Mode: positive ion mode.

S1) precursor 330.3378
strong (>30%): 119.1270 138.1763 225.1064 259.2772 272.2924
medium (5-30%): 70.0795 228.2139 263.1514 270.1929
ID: Ion formula probably C20H44NO2+. Some main peaks are unassigned, so the spectrum may be mixed. tR 1627 s.

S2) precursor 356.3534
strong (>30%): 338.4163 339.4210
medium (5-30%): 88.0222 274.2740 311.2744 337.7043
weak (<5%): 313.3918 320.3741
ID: Ion formula C22H46NO2+; adduct and structure open. Some main peaks are unassigned, so the spectrum may be mixed. tR 1634 s.

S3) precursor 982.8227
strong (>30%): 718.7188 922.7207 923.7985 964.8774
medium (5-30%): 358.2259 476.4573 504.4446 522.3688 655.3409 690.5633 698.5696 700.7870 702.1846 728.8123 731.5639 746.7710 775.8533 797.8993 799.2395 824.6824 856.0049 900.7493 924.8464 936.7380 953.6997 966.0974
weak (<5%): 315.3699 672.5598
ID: Ion formula C58H113NO8P+; adduct and structure open. This ion alone may not settle the call. tR 1635 s.

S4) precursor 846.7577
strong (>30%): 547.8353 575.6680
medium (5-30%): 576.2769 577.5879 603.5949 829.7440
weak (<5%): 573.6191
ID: Ion formula probably C53H100NO6+. A better scan would help confirm this. Some main peaks are unassigned, so the spectrum may be mixed. tR 1636 s.

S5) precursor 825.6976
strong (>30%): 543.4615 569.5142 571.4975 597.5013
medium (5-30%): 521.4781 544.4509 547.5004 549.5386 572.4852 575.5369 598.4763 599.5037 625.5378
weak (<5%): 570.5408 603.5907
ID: Ion formula C51H94NaO6+; adduct and structure open. A better scan would help confirm this. tR 1638 s.

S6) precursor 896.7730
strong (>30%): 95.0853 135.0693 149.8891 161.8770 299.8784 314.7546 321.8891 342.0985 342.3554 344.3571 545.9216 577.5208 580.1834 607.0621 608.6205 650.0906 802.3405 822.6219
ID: Ion formula probably C57H102NO6+. tR 1642 s.

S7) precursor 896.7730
strong (>30%): 577.5742 [C42H73+] 879.7986
medium (5-30%): 285.2261 549.5839 575.5393 597.5148 [C39H67NO3+•] 623.5427 [C42H71O3+]
weak (<5%): 267.2202 313.2759 339.3563 551.5135 599.5811 608.7812 609.7260 625.6824 651.6593 861.9000
ID: Likely formula C57H98O6 ([M+NH4]+, ion C57H102NO6+). tR 1643 s.

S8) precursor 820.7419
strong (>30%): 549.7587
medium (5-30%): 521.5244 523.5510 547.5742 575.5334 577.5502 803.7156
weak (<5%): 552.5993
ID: Ion formula C51H98NO6+; adduct and structure open. A better scan would help confirm this. Some main peaks are unassigned, so the spectrum may be mixed. tR 1644 s.

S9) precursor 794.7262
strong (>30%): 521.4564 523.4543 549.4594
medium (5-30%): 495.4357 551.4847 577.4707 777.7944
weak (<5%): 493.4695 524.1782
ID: Ion formula probably C49H96NO6+. A better scan would help confirm this. tR 1644 s.

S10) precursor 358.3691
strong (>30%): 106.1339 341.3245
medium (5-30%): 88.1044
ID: Ion formula C22H48NO2+; adduct and structure open. tR 1650 s.

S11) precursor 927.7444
strong (>30%): 599.5593 [C44H71+] 645.5476 671.5462
medium (5-30%): 351.2570 577.5588 [C38H73O3+] 623.5588 649.5346 [C45H70NaO+]
weak (<5%): 643.5296 [C39H72NaO5+] 672.2565 673.5612
ID: Ion formula C59H100NaO6+; adduct and structure open. Class: Glycerolipids. A better scan would help confirm this. tR 1650 s.

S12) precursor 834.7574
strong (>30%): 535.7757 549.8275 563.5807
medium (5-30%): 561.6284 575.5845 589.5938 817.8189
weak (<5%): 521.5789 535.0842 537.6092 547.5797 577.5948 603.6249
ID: Ion formula probably C52H100NO6+. Some main peaks are unassigned, so the spectrum may be mixed. tR 1652 s.

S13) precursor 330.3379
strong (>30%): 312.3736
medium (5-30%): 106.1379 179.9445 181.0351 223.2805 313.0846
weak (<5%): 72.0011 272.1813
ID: Ion formula probably C20H44NO2+. Some main peaks are unassigned, so the spectrum may be mixed. tR 1655 s.

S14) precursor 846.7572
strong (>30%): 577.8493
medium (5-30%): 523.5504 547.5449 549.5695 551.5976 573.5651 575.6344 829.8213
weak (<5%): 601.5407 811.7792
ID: Ion formula probably C53H100NO6+. A better scan would help confirm this. Some main peaks are unassigned, so the spectrum may be mixed. tR 1657 s.

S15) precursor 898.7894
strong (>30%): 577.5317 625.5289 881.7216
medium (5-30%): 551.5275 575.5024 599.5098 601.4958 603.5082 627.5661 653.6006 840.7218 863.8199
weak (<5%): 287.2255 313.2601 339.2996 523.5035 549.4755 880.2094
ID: Ion formula C57H104NO6+; adduct and structure open. A better scan would help confirm this. tR 1658 s.

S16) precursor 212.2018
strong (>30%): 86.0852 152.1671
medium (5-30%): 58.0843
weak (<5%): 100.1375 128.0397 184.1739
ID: Ion formula probably C13H26NO+. Some main peaks are unassigned, so the spectrum may be mixed. tR 1659 s.

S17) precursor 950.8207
strong (>30%): 603.5536 [C43H71O+] 651.5453 [C39H73NO6+•] 933.7578
medium (5-30%): 915.8024
weak (<5%): 295.1630 313.2268 339.2672 575.5225 653.6740 679.6571
ID: Ion formula C61H108NO6+; adduct and structure open. tR 1659 s.

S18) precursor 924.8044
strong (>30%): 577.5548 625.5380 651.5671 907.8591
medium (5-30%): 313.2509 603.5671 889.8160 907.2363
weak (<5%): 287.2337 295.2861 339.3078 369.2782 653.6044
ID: Ion formula probably C59H106NO6+. tR 1661 s.

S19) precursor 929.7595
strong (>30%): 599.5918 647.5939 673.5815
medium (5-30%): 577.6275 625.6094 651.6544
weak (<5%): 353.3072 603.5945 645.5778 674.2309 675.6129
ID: Ion formula C59H102NaO6+; adduct and structure open. A better scan would help confirm this. tR 1661 s.

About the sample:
Species: Homo sapiens
MS platform: LTQ Orbitrap Velos
Treatment: viral protein orf6 plasmid
Material: cells
Time: 48 h
Strain: HEK293T
Study: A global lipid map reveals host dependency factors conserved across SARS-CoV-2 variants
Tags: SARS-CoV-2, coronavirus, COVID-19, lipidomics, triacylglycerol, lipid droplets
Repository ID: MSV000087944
